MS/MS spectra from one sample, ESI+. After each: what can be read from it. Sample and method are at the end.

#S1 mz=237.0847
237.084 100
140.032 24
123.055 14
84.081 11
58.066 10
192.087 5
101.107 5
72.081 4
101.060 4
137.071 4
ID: Tentative composition C9H14N2NaO4+. Retention 0.5 min.

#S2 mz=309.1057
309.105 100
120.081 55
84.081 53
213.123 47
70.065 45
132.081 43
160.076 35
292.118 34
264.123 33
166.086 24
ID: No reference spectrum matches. Tentative formulas, best first: C12H18N2NaO6+, score 0.13. Fragments with one fitting formula: 120.081 C8H10N+, 84.081 C5H10N+, 70.065 C4H8N+. Possible markers: 120.081 (phenylalanine immonium), 84.081 (lysine or pipecolate immonium), 70.065 (proline immonium). Retention 0.5 min.

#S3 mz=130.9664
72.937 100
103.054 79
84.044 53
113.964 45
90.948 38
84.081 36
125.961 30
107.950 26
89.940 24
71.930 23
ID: Likely iron adduct ion: FeC2H5NO2+. Retention 0.5 min.

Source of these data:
Species: Rattus norvegicus
Instrument: Q Exactive
Method: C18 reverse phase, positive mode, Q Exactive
Setting: site MI
Material: cecum
Extract: 50% MeOH
Study: CMI - SEED - Cecum Metabolomics
Tags: rat, cecum, SEED, CMI
MassIVE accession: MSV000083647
